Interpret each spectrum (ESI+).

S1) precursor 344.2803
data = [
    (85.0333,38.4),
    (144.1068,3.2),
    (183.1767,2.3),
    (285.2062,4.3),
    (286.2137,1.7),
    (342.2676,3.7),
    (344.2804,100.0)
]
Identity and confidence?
The ion is C19H38NO4+. Retention time: 4.9 min.

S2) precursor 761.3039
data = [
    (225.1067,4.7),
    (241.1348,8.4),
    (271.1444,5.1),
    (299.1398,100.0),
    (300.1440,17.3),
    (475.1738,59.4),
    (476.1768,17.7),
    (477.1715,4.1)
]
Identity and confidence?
Tentatively Bilirubin glucuronide, C=CC1=C(C)C(=Cc2[nH]c(Cc3[nH]c(C=C4NC(=O)C(C)=C4C=C)c(C)c3CCC(=O)O)c(CCC(=O)OC3OC(C(=O)O)C(O)C(O)C3O)c2C)NC1=O or a related isomer (C39H44N4O12, [M+H]+). Likely class: Tetrapyrroles and derivatives. Retention time: 4.9 min.
Candidates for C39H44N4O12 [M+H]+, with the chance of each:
- Bilirubin glucuronide, C=CC1=C(C)C(=Cc2[nH]c(Cc3[nH]c(C=C4NC(=O)C(C)=C4C=C)c(C)c3CCC(=O)O)c(CCC(=O)OC3OC(C(=O)O)C(O)C(O)C3O)c2C)NC1=O: 0.23
- mono(glucosyluronic acid)bilirubin, C=CC1=C(C)C(=Cc2[nH]c(Cc3[nH]c(C=C4NC(=O)C(C)=C4C=C)c(C)c3CCC(=O)OC3OC(C(=O)O)C(O)C(O)C3O)c(CCC(=O)O)c2C)NC1=O: 0.21
- C=CC1=C(C)C(=Cc2[nH]c(Cc3[nH]c(C=C4NC(=O)C(C)=C4C=C)c(C)c3CCC(=O)O)c(CCC(=O)OC3C(O)C(O)OC(C(=O)O)C3O)c2C)NC1=O: 0.03
- C=CC1=C(C)C(=Cc2[nH]c(Cc3[nH]c(C=C4NC(=O)C(C)=C4C=C)c(C)c3CCC(=O)O)c(CCC(=O)OC3C(O)OC(C(=O)O)C(O)C3O)c2C)NC1=O: 0.03
- none of these: 0.50

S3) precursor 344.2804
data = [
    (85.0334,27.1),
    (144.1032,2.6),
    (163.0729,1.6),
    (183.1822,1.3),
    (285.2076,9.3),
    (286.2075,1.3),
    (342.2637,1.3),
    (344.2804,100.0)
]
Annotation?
The ion is C19H38NO4+. Retention time: 4.9 min.

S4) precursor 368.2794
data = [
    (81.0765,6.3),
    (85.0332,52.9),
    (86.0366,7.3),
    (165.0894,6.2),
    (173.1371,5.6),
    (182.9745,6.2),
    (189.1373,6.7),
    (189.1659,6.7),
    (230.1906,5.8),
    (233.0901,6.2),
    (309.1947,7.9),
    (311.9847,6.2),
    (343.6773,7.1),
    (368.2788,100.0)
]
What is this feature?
Ion formula probably C21H38NO4+. Retention time: 4.9 min.

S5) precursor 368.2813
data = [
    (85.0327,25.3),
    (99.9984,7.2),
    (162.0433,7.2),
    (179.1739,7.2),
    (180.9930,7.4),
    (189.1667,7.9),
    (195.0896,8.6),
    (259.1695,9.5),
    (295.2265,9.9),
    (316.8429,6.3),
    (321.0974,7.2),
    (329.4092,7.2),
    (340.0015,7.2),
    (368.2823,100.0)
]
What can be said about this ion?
Ion formula probably C21H38NO4+. This scan alone may not settle the call. Retention time: 4.9 min.

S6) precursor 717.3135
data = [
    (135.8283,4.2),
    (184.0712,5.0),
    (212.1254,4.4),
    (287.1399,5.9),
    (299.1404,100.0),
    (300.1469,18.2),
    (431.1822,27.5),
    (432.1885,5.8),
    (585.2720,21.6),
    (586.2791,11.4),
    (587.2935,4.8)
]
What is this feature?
Ion formula probably C38H45N4O10+. This scan alone may not settle the call. Retention time: 5.0 min.
Candidates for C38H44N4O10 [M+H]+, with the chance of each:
- C=CC1=C(C)C(=Cc2[nH]c(Cc3[nH]c(C=C4NC(=O)C(C)=C4C=C)c(C)c3CCC(=O)O)c(CCC(=O)OC3OCC(O)C(O)C3O)c2C)NC1=O: 0.25
- C=CC1=C(C)C(=Cc2[nH]c(Cc3[nH]c(C=C4NC(=O)C(C)=C4C=C)c(C)c3CCC(=O)O)c(CCC(=O)OC3C(O)OCC(O)C3O)c2C)NC1=O (in silico): 0.03
- none of these: 0.72

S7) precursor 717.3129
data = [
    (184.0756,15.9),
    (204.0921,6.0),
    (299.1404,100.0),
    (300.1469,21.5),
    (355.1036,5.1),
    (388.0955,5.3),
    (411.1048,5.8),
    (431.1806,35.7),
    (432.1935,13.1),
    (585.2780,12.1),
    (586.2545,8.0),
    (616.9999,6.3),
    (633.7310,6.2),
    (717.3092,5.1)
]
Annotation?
Likely formula C38H44N4O10 ([M+H]+, ion C38H45N4O10+). This scan alone may not settle the call. Retention time: 5.0 min.
Candidates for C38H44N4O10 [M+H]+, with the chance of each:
- C=CC1=C(C)C(=Cc2[nH]c(Cc3[nH]c(C=C4NC(=O)C(C)=C4C=C)c(C)c3CCC(=O)O)c(CCC(=O)OC3OCC(O)C(O)C3O)c2C)NC1=O: 0.25
- C=CC1=C(C)C(=Cc2c(C)c(CCC(=O)O)c(CC3=C(CCC(=O)O)C4(C)CC=C5C(=CC4=N3)NC(=O)C5C)n2C2OC(CO)C(O)C2O)NC1=O (in silico): 0.03
- none of these: 0.72

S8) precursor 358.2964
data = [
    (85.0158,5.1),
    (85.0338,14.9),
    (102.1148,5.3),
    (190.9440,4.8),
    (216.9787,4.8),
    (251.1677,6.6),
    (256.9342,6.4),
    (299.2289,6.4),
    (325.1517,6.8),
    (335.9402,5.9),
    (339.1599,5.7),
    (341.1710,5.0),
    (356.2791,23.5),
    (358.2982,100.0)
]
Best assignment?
Ion formula probably C20H40NO4+. This scan alone may not settle the call. Retention time: 5.1 min.

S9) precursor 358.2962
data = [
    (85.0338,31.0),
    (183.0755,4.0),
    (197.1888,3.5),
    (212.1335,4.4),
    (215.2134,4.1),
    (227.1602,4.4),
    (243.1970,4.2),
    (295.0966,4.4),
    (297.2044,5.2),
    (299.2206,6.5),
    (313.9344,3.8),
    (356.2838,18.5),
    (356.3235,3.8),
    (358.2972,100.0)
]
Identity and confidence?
Ion formula probably C20H40NO4+. This scan alone may not settle the call. Retention time: 5.1 min.

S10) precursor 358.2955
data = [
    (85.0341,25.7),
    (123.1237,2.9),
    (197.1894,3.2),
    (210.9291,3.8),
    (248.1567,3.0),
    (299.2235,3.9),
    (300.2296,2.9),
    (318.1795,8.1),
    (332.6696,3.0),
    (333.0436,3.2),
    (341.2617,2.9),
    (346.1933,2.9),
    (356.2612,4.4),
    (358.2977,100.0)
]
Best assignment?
Ion formula probably C20H40NO4+. This scan alone may not settle the call. Retention time: 5.1 min.

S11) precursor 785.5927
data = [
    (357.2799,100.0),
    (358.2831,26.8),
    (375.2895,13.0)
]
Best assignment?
The ion is C48H81O8+. Likely class: Steroids and steroid derivatives. This scan alone may not settle the call. Retention time: 5.2 min.

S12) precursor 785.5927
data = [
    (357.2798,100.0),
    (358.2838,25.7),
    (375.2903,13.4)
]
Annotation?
The ion is C48H81O8+. This scan alone may not settle the call. Retention time: 5.2 min.

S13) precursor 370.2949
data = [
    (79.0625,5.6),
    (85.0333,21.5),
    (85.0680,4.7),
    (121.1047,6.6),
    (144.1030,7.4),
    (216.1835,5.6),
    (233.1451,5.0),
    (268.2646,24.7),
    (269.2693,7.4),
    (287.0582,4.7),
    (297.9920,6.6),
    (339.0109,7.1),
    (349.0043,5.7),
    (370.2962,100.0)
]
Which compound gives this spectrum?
Ion formula probably C21H40NO4+. Retention time: 5.2 min.

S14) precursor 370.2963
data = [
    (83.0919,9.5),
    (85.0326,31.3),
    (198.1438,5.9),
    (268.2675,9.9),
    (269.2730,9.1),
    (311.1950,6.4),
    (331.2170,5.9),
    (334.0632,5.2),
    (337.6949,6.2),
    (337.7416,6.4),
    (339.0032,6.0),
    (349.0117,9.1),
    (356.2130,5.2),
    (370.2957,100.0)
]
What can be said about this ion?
The ion is C21H40NO4+. This scan alone may not settle the call. Retention time: 5.2 min.

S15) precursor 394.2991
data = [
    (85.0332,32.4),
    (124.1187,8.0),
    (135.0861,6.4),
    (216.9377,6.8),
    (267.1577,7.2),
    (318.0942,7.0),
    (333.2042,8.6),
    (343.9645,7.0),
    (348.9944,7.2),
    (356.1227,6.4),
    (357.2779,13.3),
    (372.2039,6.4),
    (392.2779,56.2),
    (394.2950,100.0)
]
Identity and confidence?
Ion formula probably C23H40NO4+. This scan alone may not settle the call. Retention time: 5.2 min.

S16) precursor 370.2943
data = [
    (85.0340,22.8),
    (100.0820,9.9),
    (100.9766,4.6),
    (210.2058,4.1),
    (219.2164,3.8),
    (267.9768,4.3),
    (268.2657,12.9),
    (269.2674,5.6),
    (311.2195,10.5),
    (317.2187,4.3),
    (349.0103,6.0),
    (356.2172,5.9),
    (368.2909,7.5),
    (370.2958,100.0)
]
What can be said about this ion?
Ion formula probably C21H40NO4+. This scan alone may not settle the call. Retention time: 5.3 min.

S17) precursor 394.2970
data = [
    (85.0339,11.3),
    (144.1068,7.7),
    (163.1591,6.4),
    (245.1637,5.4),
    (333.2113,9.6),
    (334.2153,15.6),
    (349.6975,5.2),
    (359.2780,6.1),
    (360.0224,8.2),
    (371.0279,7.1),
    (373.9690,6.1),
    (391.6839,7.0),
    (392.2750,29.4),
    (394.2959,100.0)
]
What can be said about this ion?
Ion formula probably C23H40NO4+. This scan alone may not settle the call. Retention time: 5.3 min.

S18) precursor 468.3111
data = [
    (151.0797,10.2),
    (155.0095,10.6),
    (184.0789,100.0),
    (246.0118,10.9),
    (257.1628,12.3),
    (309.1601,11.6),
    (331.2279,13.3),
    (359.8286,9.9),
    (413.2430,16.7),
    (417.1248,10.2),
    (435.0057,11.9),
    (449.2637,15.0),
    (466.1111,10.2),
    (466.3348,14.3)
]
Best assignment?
Ion formula probably C22H47NO7P+. Some main peaks are unassigned, so the spectrum may be mixed. Retention time: 5.3 min.

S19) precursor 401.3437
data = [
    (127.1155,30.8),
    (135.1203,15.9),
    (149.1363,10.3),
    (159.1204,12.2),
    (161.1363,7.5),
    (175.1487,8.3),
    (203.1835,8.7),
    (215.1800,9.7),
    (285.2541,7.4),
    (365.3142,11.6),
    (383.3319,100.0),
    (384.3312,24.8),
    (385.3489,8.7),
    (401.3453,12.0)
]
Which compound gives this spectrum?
Likely formula C27H44O2 ([M+H]+, ion C27H45O2+). Retention time: 5.3 min.

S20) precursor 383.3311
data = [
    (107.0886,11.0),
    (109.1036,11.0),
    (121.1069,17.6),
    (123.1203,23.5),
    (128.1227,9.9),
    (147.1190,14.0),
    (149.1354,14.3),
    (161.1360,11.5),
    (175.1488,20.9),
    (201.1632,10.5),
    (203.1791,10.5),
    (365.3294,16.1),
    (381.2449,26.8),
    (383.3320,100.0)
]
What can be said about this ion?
The ion is C27H43O+. This scan alone may not settle the call. Retention time: 5.3 min.

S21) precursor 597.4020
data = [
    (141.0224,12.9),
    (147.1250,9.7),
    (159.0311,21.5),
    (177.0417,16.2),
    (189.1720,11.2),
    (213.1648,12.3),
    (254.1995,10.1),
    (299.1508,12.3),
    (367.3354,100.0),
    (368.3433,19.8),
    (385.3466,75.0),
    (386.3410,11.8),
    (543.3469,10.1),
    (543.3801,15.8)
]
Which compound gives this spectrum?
Ion formula probably C33H57O9+. Likely class: Steroids and steroid derivatives. Retention time: 5.3 min.

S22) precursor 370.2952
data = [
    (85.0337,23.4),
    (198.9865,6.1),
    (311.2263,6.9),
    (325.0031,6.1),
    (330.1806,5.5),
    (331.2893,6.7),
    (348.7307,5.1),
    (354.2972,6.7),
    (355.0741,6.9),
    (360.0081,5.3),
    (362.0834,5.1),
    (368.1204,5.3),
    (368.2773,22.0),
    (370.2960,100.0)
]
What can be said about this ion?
The ion is C21H40NO4+. This scan alone may not settle the call. Retention time: 5.3 min.

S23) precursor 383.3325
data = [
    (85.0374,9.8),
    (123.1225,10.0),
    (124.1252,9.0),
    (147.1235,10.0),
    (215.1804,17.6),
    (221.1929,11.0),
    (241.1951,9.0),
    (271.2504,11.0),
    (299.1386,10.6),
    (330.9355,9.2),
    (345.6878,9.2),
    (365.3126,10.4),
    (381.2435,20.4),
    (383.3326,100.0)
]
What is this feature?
The ion is C27H43O+. This scan alone may not settle the call. Retention time: 5.3 min.

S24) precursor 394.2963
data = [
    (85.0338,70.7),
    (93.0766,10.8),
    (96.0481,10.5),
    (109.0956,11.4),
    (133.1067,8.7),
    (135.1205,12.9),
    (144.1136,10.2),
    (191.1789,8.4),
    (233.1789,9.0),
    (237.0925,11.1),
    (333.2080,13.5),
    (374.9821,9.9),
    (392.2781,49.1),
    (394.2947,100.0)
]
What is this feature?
Ion formula probably C23H40NO4+. This scan alone may not settle the call. Retention time: 5.3 min.

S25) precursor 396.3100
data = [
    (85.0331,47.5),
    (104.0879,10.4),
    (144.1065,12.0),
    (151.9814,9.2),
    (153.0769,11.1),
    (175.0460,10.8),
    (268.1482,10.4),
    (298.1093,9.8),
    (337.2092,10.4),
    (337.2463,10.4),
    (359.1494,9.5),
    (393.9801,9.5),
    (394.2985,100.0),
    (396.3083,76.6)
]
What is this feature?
Ion formula probably C23H42NO4+. Retention time: 5.3 min.

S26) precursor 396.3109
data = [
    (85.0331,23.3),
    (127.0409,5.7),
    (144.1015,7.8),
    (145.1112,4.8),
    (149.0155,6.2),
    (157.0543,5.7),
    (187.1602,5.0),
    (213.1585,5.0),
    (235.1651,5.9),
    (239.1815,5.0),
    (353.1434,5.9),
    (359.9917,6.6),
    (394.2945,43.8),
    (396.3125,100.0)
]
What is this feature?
Ion formula probably C23H42NO4+. Retention time: 5.3 min.

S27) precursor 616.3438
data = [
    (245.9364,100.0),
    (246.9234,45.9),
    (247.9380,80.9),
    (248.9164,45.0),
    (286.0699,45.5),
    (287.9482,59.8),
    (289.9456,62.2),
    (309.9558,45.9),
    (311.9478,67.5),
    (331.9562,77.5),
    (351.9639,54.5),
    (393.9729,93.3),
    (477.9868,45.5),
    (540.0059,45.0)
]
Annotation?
Ion formula probably C27H55NO12P+. This scan alone may not settle the call. Some main peaks are unassigned, so the spectrum may be mixed. Retention time: 5.4 min.

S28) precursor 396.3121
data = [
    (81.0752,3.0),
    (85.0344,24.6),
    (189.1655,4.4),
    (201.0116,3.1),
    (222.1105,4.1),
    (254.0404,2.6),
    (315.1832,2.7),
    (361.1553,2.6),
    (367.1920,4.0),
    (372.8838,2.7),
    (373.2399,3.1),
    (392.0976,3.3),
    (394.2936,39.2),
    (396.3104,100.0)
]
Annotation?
Ion formula probably C23H42NO4+. Retention time: 5.4 min.

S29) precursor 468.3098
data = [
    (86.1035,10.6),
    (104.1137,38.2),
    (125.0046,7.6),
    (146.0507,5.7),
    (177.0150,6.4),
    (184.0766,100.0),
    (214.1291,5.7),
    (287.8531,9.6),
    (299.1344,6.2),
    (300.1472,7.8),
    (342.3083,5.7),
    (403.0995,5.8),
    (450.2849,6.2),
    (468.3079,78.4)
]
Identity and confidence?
Ion formula probably C22H47NO7P+. Likely class: Glycerophospholipids. Retention time: 5.4 min.

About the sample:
Organism: Homo sapiens
MS platform: impact
Method: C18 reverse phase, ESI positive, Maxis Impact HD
Extract: ethanol-water (9:1)
Clinical group: healthy
Time: day 0
Material: feces
Dataset: Malawi Legume Study
